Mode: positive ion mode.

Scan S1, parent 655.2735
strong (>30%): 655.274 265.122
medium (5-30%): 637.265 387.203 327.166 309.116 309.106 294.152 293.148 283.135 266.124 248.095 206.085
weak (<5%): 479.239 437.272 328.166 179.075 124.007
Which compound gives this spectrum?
Formula candidates: C28H48O15P+ (94% of fragment height). The first would be C28H47O15P as [M+H]+. If C28H48O15P+: assigned ions: 637.265 C28H46O14P+, 479.239 C22H40O9P+, 437.272 C21H41O9+, 387.203 C19H31O8+, 327.166 C13H27O9+, 309.116 C12H21O9+, 283.135 C18H19O3+. Elutes at 255 s. CE 15.

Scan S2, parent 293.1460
strong (>30%): 293.145 [C13H22N2NaO4+ precursor] 141.070 [C11H9+ loss of C2H13N2NaO4] 131.087 [C10H11+ loss of C3H11N2NaO4] 129.072 128.063 119.086 [C9H11+ loss of C4H11N2NaO4] 117.071 [C9H9+ loss of C4H13N2NaO4] 105.071 [C8H9+ loss of C5H13N2NaO4]
medium (5-30%): 229.121 165.070 155.087 [C12H11+ loss of CH11N2NaO4] 151.049 [C5H8N2NaO2+ loss of C8H14O2] 145.102 [C11H13+ loss of C2H9N2NaO4] 144.092 143.086 [C11H11+ loss of C2H11N2NaO4] 142.078 133.101 [C10H13+ loss of C3H9N2NaO4] 115.055 [C9H7+ loss of C4H15N2NaO4]
Which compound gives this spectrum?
Ion formula probably C13H22N2NaO4+. Another ion of the same compound would help confirm this. Elutes at 249 s. CE 15.

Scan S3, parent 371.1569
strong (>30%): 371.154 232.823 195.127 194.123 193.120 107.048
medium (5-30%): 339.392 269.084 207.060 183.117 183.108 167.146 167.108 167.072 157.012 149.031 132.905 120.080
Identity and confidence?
Neutral losses: C6H8O6 to 195.127. Elutes at 267 s. CE 15.

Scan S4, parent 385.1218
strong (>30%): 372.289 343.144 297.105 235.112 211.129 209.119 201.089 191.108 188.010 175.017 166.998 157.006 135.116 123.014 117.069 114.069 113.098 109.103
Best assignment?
No confident match or formula. Elutes at 252 s. CE 15.

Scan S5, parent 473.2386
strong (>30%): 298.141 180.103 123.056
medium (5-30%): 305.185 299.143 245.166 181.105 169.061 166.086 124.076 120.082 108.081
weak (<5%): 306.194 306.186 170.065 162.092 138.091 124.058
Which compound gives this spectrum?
Fragments with one fitting formula: 120.082 C8H10N+, 108.081 C7H10N+. Elutes at 282 s. CE 15.

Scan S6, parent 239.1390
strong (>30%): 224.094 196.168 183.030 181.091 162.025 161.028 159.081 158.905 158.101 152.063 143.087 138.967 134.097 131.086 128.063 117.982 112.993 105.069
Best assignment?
Ion formula probably C12H19N2O3+. Another ion of the same compound would help confirm this. Some main peaks are unassigned, so the spectrum may be mixed. Elutes at 272 s. CE 15.

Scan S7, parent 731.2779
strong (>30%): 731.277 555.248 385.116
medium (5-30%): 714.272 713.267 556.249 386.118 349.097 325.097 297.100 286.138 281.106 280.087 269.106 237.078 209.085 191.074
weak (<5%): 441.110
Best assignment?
Formula candidates: C39H43N2O12+ (97% of fragment height). Neutral losses: C6H8O6 to 555.248. Elutes at 253 s. CE 15.

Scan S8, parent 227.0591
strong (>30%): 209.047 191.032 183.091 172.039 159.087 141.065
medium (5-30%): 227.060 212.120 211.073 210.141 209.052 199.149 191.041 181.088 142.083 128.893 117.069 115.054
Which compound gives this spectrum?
Ion formula probably C8H11N4O2S+. A better scan would help confirm this. Some main peaks are unassigned, so the spectrum may be mixed. Elutes at 246 s. CE 15.

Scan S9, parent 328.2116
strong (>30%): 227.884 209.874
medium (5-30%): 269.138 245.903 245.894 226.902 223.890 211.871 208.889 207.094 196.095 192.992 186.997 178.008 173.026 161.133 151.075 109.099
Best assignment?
Neutral losses: C3H9N to 269.138. Fragments with one fitting formula: 161.133 C12H17+. Elutes at 272 s. CE 15.

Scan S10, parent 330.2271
strong (>30%): 330.228 [C17H32NO5+ precursor] 144.102 [C7H14NO2+ loss of C10H18O3] 141.128 [C9H17O+ loss of C8H15NO4] 123.117 [C9H15+]
medium (5-30%): 253.149 253.144 [C14H21O4+ loss of C3H11NO] 208.777 184.198 151.112 [C10H15O+ loss of C7H17NO4] 142.133 133.101 [C10H13+ loss of C7H19NO5] 107.087
weak (<5%): 291.728 271.215 254.147 211.871 179.044 105.071 [C8H9+]
Annotation?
Ion formula probably C17H32NO5+. Elutes at 277 s. CE 15.

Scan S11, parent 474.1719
strong (>30%): 353.096 299.144 298.143 [C16H21NNaO3+ loss of C6H8O6]
medium (5-30%): 474.173 [C22H29NNaO9+ precursor] 474.165 335.117 329.017 320.207 305.193 305.183 298.166 [C15H24NO5+ loss of C7H5NaO4] 297.164 203.109 189.055 [C11H9O3+] 180.102 [C10H14NO2+] 169.061 149.062 142.938
Which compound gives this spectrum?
Likely formula C22H29NO9 ([M+Na]+, ion C22H29NNaO9+). Another ion of the same compound would help confirm this. Elutes at 286 s. CE 15.

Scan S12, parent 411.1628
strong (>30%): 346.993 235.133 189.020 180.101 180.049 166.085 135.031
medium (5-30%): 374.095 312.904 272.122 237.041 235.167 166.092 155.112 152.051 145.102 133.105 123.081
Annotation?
Ion formula probably C18H28NaO9+. Another ion of the same compound would help confirm this. Some main peaks are unassigned, so the spectrum may be mixed. Elutes at 276 s. CE 15.

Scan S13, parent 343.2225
strong (>30%): 343.221 [C17H31N2O5+ precursor]
medium (5-30%): 249.000 200.126 182.120 145.104 144.102 [C7H14NO2+ loss of C10H17NO3] 140.107 [C8H14NO+] 112.113 [C7H14N+] 112.041 [C5H6NO2+]
weak (<5%): 284.152 [C14H22NO5+ loss of C3H9N] 266.837 205.057 197.916 190.078 147.041 [C4H7N2O4+ loss of C13H24O] 146.062 135.041 [C3H7N2O4+] 103.040 [C4H7O3+]
Best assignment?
Ion formula probably C17H31N2O5+. Elutes at 258 s. CE 15.

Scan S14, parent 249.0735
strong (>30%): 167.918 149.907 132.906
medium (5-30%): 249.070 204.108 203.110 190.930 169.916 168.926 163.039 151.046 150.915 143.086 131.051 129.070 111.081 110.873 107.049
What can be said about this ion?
Fragments with one fitting formula: 129.070 C10H9+. Elutes at 285 s. CE 15.

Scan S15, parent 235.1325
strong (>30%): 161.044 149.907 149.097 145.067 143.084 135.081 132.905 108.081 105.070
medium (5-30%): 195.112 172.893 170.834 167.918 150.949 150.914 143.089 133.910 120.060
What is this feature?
Ion formula probably C14H19O3+. Another ion of the same compound would help confirm this. Some main peaks are unassigned, so the spectrum may be mixed. Elutes at 273 s. CE 15.

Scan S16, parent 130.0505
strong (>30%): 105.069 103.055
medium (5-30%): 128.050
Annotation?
Ion formula probably C5H8NO3+. Possibly formed in the source. Elutes at 254 s. CE 15.

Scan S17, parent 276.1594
strong (>30%): 276.160 [C16H22NO3+ precursor] 138.092 [C8H12NO+ loss of C8H10O2] 123.045 [C7H7O2+ loss of C9H15NO]
medium (5-30%): 201.044 139.097 133.982
weak (<5%): 159.117 [C12H15+ loss of C4H7NO3] 154.123 154.076 149.906 132.906 132.902 123.131 121.068 115.856 110.062 106.036 104.057
Identity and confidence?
Ion formula probably C16H22NO3+. A better scan would help confirm this. Elutes at 283 s. CE 15.

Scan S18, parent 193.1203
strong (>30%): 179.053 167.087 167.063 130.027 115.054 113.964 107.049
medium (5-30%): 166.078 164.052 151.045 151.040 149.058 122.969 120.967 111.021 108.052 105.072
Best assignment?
Ion formula probably C12H17O2+. A better scan would help confirm this. Some main peaks are unassigned, so the spectrum may be mixed. Elutes at 284 s. CE 15.

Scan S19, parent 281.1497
strong (>30%): 148.112 [C10H14N+ loss of C4H7NO4] 134.096 [C9H12N+ loss of C5H9NO4]
medium (5-30%): 239.139 [C12H19N2O3+ loss of C2H2O] 231.068 197.131 175.119 162.112 [C7H16NO3+ loss of C7H5NO] 147.983 135.100 132.084 127.056 105.072
weak (<5%): 238.945 187.084 176.108 [C11H14NO+ loss of C3H7NO3] 142.039 131.090 119.075
What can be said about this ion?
Ion formula probably C14H21N2O4+. A better scan would help confirm this. Elutes at 270 s. CE 15.

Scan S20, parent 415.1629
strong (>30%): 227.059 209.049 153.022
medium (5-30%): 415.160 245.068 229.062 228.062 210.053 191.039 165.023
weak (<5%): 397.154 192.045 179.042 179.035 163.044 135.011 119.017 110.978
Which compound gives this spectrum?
Reads as metal adduct ion. Elutes at 245 s. CE 15.

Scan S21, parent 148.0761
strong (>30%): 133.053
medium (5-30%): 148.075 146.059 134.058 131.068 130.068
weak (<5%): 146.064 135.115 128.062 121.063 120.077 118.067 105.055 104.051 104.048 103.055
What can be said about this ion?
Likely formula C9H9NO ([M+H]+, ion C9H10NO+). A better scan would help confirm this. Elutes at 277 s. CE 15.

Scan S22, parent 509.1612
strong (>30%): 333.130 [C16H22NaO6+ loss of C6H8O6]
medium (5-30%): 334.135
weak (<5%): 509.165 [C22H30NaO12+ precursor] 335.138 334.207 318.101
Best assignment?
Ion formula probably C22H30NaO12+. Elutes at 242 s. CE 15.

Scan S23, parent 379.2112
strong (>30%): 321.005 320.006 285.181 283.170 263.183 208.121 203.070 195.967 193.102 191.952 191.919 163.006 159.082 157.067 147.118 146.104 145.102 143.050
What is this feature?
Ion formula probably C21H31O6+. Some main peaks are unassigned, so the spectrum may be mixed. Elutes at 243 s. CE 15.

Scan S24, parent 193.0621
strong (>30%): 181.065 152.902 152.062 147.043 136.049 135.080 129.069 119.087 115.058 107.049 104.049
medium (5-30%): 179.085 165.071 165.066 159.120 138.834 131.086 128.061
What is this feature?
Reads as multiply charged ion. Another ion of the same compound would help confirm this. The spectrum may be mixed. Elutes at 264 s. CE 15.

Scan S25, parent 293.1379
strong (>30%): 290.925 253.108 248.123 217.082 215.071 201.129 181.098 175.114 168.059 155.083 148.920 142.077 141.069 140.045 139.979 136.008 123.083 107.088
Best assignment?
Ion formula probably C16H21O5+. A better scan would help confirm this. Some main peaks are unassigned, so the spectrum may be mixed. Elutes at 267 s. CE 15.

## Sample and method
Mass spectrometer: Waters SYNAPT G2-S
